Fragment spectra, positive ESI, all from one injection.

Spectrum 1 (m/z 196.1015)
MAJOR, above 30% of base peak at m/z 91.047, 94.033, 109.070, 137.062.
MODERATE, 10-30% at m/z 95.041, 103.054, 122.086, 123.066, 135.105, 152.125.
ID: Formula: undetermined. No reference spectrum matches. Eluted at 136 s.

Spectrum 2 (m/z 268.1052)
MAJOR, above 30% of base peak at m/z 136.060.
MODERATE, 10-30% at m/z 119.035, 137.054 [C3H9N2O4+ (C7H5N3 lost)], 268.104 [C10H14N5O4+ precursor].
MINOR, below 10% at m/z 94.034, 97.021, 109.053, 120.041.
ID: Likely Adenosine, Nc1ncnc2c1ncn2C1OC(CO)C(O)C1O (C10H13N5O4, [M+H]+). Likely class: Purine nucleosides. (p = 0.82). Eluted at 155 s.
Possible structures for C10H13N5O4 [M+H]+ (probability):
Adenosine, Nc1ncnc2c1ncn2C1OC(CO)C(O)C1O 82%
not listed 18%

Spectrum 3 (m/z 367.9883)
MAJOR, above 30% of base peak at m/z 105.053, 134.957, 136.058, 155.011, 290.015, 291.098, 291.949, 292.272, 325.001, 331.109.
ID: Fragments with one fitting formula: 105.053 C4H9O3+. Formula: undetermined. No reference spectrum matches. Eluted at 166 s.

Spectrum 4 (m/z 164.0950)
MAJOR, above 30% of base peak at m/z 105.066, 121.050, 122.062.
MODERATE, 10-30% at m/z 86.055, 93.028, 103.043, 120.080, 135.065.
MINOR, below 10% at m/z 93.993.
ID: Tentative composition C7H10N5+. Some main peaks are unassigned, so the spectrum may be mixed. Eluted at 181 s.

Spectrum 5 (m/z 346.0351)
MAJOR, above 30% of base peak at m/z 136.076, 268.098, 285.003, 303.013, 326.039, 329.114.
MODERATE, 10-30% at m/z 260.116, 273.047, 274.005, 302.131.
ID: Formula: undetermined. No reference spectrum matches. Eluted at 192 s.

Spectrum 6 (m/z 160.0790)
MAJOR, above 30% of base peak at m/z 102.043, 103.052 [C8H7+ (C2H3NO lost)], 115.053 [C9H7+ (CH3NO lost)], 130.063 [C9H8N+ (CH2O lost)], 132.078.
MODERATE, 10-30% at m/z 131.067, 142.068, 160.077 [C10H10NO+ precursor].
MINOR, below 10% at m/z 89.022, 117.057.
ID: C10H10NO+; most likely C10H9NO as [M+H]+. No structure assigned. (p = 0.75). Eluted at 196 s.

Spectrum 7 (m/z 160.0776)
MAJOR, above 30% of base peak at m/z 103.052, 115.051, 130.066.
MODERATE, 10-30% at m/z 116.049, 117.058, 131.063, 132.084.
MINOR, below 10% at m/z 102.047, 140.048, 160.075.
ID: C10H10NO+; most likely C10H9NO as [M+H]+. No structure assigned. Eluted at 198 s.

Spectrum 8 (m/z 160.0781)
MAJOR, above 30% of base peak at m/z 103.054 [C8H7+ (C2H3NO lost)], 115.052 [C9H7+ (CH3NO lost)], 130.065 [C9H8N+ (CH2O lost)], 132.080 [C9H10N+ (CO lost)].
MODERATE, 10-30% at m/z 102.045, 104.050 [C7H6N+ (C3H4O lost)], 117.056.
MINOR, below 10% at m/z 116.067, 128.047 [C9H6N+ (CH4O lost)], 131.073.
ID: C10H10NO+; most likely C10H9NO as [M+H]+. No structure assigned. (p = 0.74). Eluted at 201 s.

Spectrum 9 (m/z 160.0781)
MAJOR, above 30% of base peak at m/z 103.052 [C8H7+ (C2H3NO lost)], 115.052 [C9H7+ (CH3NO lost)], 117.053, 130.065 [C9H8N+ (CH2O lost)].
MODERATE, 10-30% at m/z 102.048, 104.054, 116.060, 131.064, 132.078, 133.076.
ID: C10H10NO+; most likely C10H9NO as [M+H]+. No structure assigned. (p = 0.76). Eluted at 204 s.

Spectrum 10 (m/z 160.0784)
MAJOR, above 30% of base peak at m/z 103.052, 115.055 [C9H7+ (CH3NO lost)], 130.065 [C9H8N+ (CH2O lost)].
MODERATE, 10-30% at m/z 89.033, 102.039, 117.055, 129.053, 142.064 [C10H8N+ (H2O lost)], 160.076 [C10H10NO+ precursor].
MINOR, below 10% at m/z 132.075.
ID: C10H10NO+; most likely C10H9NO as [M+H]+. No structure assigned. (p = 0.75). Eluted at 212 s.

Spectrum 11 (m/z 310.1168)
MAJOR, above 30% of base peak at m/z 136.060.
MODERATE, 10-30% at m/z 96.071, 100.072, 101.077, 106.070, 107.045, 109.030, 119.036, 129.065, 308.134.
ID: Formula: undetermined. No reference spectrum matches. Eluted at 236 s.

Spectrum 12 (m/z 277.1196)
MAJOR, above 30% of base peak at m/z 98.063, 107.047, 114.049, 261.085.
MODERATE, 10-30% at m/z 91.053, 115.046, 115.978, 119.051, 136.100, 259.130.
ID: Tentative composition C14H17N2O4+. A better scan would help confirm this. Eluted at 247 s.

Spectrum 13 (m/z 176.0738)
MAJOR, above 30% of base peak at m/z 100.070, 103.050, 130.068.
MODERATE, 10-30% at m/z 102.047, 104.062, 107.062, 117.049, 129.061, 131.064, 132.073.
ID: Mass differences fit CH2O2 to 130.068. Formula: undetermined. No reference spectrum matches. Eluted at 254 s.

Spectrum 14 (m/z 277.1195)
MAJOR, above 30% of base peak at m/z 107.049 [C7H7O+ (C7H10N2O3 lost)], 136.073, 277.116 [C14H17N2O4+ precursor].
MODERATE, 10-30% at m/z 91.054 [C7H7+ (C7H10N2O4 lost)], 108.060, 119.049 [C8H7O+ (C6H10N2O3 lost)].
MINOR, below 10% at m/z 92.045, 97.043, 98.053, 181.058.
ID: C14H17N2O4+; most likely C14H16N2O4 as [M+H]+. No structure assigned. (p = 0.75). Eluted at 257 s.
Possible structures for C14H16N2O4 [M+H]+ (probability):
cyclo(3-Hydroxy-Pro-Tyr), O=C1NC(Cc2ccc(O)cc2)C(=O)N2CC(O)CC12 35%
not listed 65%

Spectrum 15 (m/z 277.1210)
MAJOR, above 30% of base peak at m/z 107.049 [C7H7O+ (C7H10N2O3 lost)], 108.056.
MODERATE, 10-30% at m/z 91.050 [C2H7N2O2+ (C12H10O2 lost)], 110.056, 119.039.
MINOR, below 10% at m/z 111.086, 114.047, 115.053 [C9H7+ (C5H10N2O4 lost)], 129.054 [C6H9O3+ (C8H8N2O lost)], 136.079.
ID: C14H17N2O4+; most likely C14H16N2O4 as [M+H]+. No structure assigned. A better scan would help confirm this. (p = 0.74). Eluted at 259 s.
Possible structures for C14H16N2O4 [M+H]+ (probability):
cyclo(3-Hydroxy-Pro-Tyr), O=C1NC(Cc2ccc(O)cc2)C(=O)N2CC(O)CC12 27%
not listed 73%

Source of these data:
Source: Streptomyces
Instrument: micrOTOF-Q II
Preparation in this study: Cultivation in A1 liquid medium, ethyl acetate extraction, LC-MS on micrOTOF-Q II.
Study design: Marine bacteria isolated from Brazilian waters were grown in A1 liquid medium and extracted with ethyl acetate. The design compares different isolates against a medium-only control.
Material: bacterial culture extract
Medium: A1 liquid medium
Method: micrOTOF-Q II
Strain: BRB-033
Extract: ethyl acetate
Dataset: Marine Bacteria from Sao / Brazil
